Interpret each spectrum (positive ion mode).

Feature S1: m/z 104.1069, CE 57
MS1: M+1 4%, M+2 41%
strong (>30%): 104.1070 [C5H14NO+ precursor]
medium (5-30%): 58.0653 [C3H8N+ (C2H6O lost)] 60.0810 [C3H10N+ (C2H4O lost)]
ID: Composition C5H14NO+; not identified further. Class: Organonitrogen compounds. May be an in-source fragment. Observed at 8.6 min.

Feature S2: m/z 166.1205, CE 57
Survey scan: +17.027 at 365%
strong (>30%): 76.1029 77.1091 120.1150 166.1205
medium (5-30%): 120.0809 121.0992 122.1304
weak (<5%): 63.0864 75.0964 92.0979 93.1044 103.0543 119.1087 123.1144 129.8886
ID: Mass differences fit CH3NO to 121.0992, CH2O2 to 120.1150. By mass alone: 120.0809 C8H10N+. Observed at 8.8 min.

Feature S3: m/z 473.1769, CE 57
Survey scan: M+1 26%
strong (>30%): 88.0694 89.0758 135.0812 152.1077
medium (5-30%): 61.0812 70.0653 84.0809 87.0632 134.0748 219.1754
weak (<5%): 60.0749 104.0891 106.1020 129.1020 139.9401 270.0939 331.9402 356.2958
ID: By mass alone: 84.0809 C5H10N+, 70.0653 C4H8N+. Observed at 8.6 min.

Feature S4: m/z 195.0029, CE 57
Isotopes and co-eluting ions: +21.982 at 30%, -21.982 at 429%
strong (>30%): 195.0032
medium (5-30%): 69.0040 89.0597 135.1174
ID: Composition C3H9NaO6P+; not identified further. This ion alone may not settle the call. Observed at 9.0 min.

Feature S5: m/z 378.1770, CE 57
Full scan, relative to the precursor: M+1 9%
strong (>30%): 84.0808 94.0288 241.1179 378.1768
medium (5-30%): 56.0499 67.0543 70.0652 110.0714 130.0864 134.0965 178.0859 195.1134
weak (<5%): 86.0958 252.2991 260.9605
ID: Tentative formulas, best first: C17H24N5O5+, score 0.83. If right, neutral C17H23N5O5, [M+H]+. If C17H24N5O5+: main product ions: 241.1179 C11H17N2O4+, 195.1134 C10H15N2O2+, 178.0859 C10H12NO2+, 134.0965 C9H12N+, 130.0864 C6H12NO2+, 110.0714 C5H8N3+, 94.0288 C5H4NO+, 86.0958 C5H12N+, 84.0808 C5H10N+, 70.0652 C4H8N+, 67.0543 C5H7+, 56.0499 C3H6N+. Observed at 9.5 min.

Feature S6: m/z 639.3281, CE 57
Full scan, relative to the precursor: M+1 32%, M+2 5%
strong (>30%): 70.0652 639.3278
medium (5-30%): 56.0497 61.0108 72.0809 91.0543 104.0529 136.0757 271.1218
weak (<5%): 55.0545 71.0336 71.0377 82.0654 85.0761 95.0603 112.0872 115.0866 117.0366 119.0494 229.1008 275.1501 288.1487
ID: By mass alone: 136.0757 C8H10NO+, 115.0866 C5H11N2O+, 112.0872 C5H10N3+, 95.0603 C5H7N2+, 91.0543 C7H7+, 85.0761 C4H9N2+, 72.0809 C4H10N+, 70.0652 C4H8N+, 56.0497 C3H6N+, 55.0545 C4H7+. Often a marker: 136.0757 (tyrosine immonium), 91.0543 (benzyl or tropylium), 70.0652 (proline immonium); isomers are possible. Observed at 8.4 min.

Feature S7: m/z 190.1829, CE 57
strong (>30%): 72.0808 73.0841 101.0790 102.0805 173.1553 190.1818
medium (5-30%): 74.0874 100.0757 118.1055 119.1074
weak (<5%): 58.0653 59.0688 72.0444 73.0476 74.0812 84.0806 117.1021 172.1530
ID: Mass differences fit NH3 to 173.1553. Observed at 8.8 min.

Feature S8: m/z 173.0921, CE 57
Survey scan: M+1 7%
strong (>30%): 70.0652 [C4H8N+]
medium (5-30%): 173.0922 [C7H13N2O3+ precursor]
ID: Composition C7H13N2O3+; not identified further. This ion alone may not settle the call. Observed at 8.2 min.

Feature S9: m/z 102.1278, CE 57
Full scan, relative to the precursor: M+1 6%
strong (>30%): 102.1277 [C6H16N+ precursor]
medium (5-30%): 56.0496 58.0654 [C3H8N+ (C3H8 lost)] 74.0599 74.0965 [C4H12N+ (C2H4 lost)] 84.0447
weak (<5%): 56.0115 98.9885
ID: [M+H]+ of C6H15N, probably Triethylamine, CCN(CC)CC. Class: Organonitrogen compounds. Observed at 9.0 min.
Structure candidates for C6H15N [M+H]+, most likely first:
  Triethylamine, CCN(CC)CC 0.73
  other 0.27

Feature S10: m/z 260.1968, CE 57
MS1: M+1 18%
strong (>30%): 84.0808 [C5H10N+] 86.0964 [C5H12N+] 129.1022 [C6H13N2O+] 130.0863 [C6H12NO2+] 147.1128 [C6H15N2O2+] 260.1968 [C12H26N3O3+ precursor]
medium (5-30%): 56.0496 [C3H6N+] 242.1867 [C12H24N3O2+ (H2O lost)]
weak (<5%): 67.0543 100.0757 101.1073 120.9125 144.1013 223.2329 243.1698
ID: [M+H]+ of C12H25N3O3; a weak lead is H-Lys-Leu-OH, CC(C)CC(NC(=O)C(N)CCCCN)C(=O)O or something close to it. Class: Carboxylic acids and derivatives. Observed at 9.1 min.
Structure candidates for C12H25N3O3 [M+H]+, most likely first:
  H-Lys-Leu-OH, CC(C)CC(NC(=O)C(N)CCCCN)C(=O)O 0.56
  Lysyl-Isoleucine, CCC(C)C(NC(=O)C(N)CCCCN)C(=O)O 0.04
  other 0.40

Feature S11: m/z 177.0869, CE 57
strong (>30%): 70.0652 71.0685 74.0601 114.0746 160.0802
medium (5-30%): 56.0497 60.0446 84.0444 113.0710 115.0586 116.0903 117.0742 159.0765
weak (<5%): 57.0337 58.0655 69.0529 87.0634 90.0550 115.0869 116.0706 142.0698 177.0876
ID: Composition C6H13N2O4+; not identified further. The spectrum may be mixed. Observed at 8.8 min.

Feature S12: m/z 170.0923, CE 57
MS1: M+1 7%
strong (>30%): 124.0869 [C6H10N3+ (CH2O2 lost)] 170.0924 [C7H12N3O2+ precursor]
medium (5-30%): 56.0497 [C3H6N+] 81.0447 [C4H5N2+ (piece *c1cn(C)cn1)] 83.0604 [C4H7N2+ (piece *c1cn(C)cn1)] 96.0682 97.0761 [C5H9N2+ (piece *Cc1cn(C)cn1)] 109.0760 [C6H9N2+ (CH3NO2 lost)]
weak (<5%): 67.0419 68.0496 82.0527 95.0604 107.0607 125.0710
ID: [M+H]+ of C7H11N3O2, probably 1-Methyl-L-histidine, Cn1cnc(CC(N)C(=O)O)c1. Class: Carboxylic acids and derivatives. Observed at 8.9 min.
Structure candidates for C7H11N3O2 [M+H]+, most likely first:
  1-Methyl-L-histidine, Cn1cnc(CC(N)C(=O)O)c1 0.88
  other 0.12

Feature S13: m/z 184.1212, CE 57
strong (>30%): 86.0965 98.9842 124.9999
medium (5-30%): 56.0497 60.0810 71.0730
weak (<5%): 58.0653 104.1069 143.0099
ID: By mass alone: 60.0810 C3H10N+. The spectrum may be mixed. Observed at 9.1 min.

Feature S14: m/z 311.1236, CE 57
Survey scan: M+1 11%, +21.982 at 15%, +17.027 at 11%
strong (>30%): 91.0543 [C7H7+] 136.0758 [C8H10NO+]
medium (5-30%): 84.0443 [C4H6NO+] 107.0494 [C7H7O+] 119.0495 [C8H7O+] 148.0608 [C5H10NO4+] 311.1234 [C14H19N2O6+ precursor]
weak (<5%): 65.0388 [C5H5+] 86.0377 106.8650 130.0496 146.9231 293.1349
ID: Likely tyrosylglutamic acid, NC(Cc1ccc(O)cc1)C(=O)NC(CCC(=O)O)C(=O)O or a close isomer (C14H18N2O6, [M+H]+). Class: Carboxylic acids and derivatives. Observed at 8.3 min.
Structure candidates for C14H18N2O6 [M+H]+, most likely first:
  tyrosylglutamic acid, NC(Cc1ccc(O)cc1)C(=O)NC(CCC(=O)O)C(=O)O 0.76
  other 0.24

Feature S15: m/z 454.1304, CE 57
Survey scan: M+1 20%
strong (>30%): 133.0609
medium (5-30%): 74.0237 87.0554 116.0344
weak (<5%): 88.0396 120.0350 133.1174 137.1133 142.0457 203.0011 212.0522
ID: By mass alone: 116.0344 C4H6NO3+, 87.0554 C3H7N2O+, 74.0237 C2H4NO2+. Observed at 8.7 min.

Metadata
Species: Homo sapiens; Rickettsia parkeri
Acquired on: Thermo Q Exactive HF hybrid Orbitrap
Time: 4 days
Strain: A549
Material: A549 cells
Treatment: Rickettsia parkeri infection
Sample: genotype: Rickettsia parkeri & human
Study: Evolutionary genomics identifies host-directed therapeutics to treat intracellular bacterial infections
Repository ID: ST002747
